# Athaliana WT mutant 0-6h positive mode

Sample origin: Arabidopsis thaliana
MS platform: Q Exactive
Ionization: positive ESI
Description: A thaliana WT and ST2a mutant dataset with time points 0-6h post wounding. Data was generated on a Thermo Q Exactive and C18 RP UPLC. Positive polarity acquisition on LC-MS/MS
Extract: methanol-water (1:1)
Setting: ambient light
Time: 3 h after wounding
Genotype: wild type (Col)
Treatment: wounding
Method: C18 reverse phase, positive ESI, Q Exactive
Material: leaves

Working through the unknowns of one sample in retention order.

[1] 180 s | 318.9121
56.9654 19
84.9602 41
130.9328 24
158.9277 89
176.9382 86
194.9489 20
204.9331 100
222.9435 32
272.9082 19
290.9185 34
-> Reads as inorganic or metal-containing ion.

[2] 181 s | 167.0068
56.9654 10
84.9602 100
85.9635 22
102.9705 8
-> Reads as inorganic or metal-containing ion.

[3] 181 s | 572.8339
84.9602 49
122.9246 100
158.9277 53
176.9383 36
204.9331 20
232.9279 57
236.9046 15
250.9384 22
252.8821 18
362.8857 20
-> Reads as inorganic or metal-containing ion.

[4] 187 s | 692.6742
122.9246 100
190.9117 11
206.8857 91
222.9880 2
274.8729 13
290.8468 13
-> Reads as inorganic or metal-containing ion.

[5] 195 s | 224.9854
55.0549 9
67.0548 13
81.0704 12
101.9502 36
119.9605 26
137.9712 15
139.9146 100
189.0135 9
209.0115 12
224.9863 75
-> No confident formula. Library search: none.

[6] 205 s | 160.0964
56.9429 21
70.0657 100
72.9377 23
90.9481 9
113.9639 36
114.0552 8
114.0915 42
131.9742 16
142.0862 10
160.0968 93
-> Losses from the precursor: CH2O2 to 114.0915. Likely formula C7H13NO3 ([M+H]+, ion C7H14NO3+).
Candidates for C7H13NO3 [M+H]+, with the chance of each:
  Medicanine, O=C(O)C1CCN1CCCO (0.25)
  1-(2-hydroxyethyl)pyrrolidine-2-carboxylic acid, O=C(O)C1CCCN1CCO (0.06)
  1-(1-hydroxyethyl)pyrrolidine-2-carboxylic acid, CC(O)N1CCCC1C(=O)O (0.05)
  none of these (0.64)

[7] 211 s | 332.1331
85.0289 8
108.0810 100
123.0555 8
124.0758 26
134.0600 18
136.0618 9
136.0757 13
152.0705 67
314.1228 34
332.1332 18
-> Losses from the precursor: C6H12O6 to 152.0705. [M+H]+ of C14H21NO8; a weak lead is Pyridoxine + O-Hex, Cc1ncc(COC2OC(CO)C(O)C(O)C2O)c(CO)c1O or something close to it.
Candidates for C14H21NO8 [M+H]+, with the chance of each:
  Pyridoxine + O-Hex, Cc1ncc(COC2OC(CO)C(O)C(O)C2O)c(CO)c1O (0.17)
  Cc1ncc(COCC2OC(O)C(O)C(O)C2O)c(CO)c1O (0.06)
  Cc1ncc(COC2(CO)OC(CO)C(O)C2O)c(CO)c1O (0.04)
  none of these (0.73)

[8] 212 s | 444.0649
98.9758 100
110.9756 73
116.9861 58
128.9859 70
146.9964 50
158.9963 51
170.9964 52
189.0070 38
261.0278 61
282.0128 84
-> Losses from the precursor: C6H10O5 to 282.0128. Candidate ion formulas, none certain: C18H19N3NaO5S2+, score 0.18. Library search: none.

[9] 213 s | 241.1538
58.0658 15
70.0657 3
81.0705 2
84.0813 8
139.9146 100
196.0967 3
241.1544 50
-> Tentative composition C12H21N2O3+. This spectrum alone may not be enough to confirm it. Much of the strong signal is not assigned to this ion.

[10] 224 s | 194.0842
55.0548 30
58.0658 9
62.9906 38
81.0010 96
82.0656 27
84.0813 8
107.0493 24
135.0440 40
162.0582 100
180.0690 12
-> Losses from the precursor: CH4O to 162.0582. Likely formula C7H15NO3S ([M+H]+, ion C7H16NO3S+).

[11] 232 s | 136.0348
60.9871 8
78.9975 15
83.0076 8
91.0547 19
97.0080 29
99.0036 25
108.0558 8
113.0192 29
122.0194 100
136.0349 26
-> By mass alone: 91.0547 C7H7+. No confident formula. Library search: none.

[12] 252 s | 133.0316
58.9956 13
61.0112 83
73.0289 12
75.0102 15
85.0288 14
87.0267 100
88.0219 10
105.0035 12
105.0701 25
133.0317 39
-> Losses from the precursor: CH2O2 to 87.0267, CH4S to 85.0288. Tentative composition C5H9O2S+.

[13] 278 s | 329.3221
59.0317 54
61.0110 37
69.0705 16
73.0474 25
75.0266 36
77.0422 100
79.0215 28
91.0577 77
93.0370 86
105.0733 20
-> By mass alone: 69.0705 C5H9+. No confident formula. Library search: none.

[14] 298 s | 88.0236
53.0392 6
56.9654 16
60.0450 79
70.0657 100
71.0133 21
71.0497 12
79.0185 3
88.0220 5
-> No confident formula. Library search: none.

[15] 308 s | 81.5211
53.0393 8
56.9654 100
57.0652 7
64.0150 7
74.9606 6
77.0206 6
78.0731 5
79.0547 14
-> No confident formula. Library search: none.
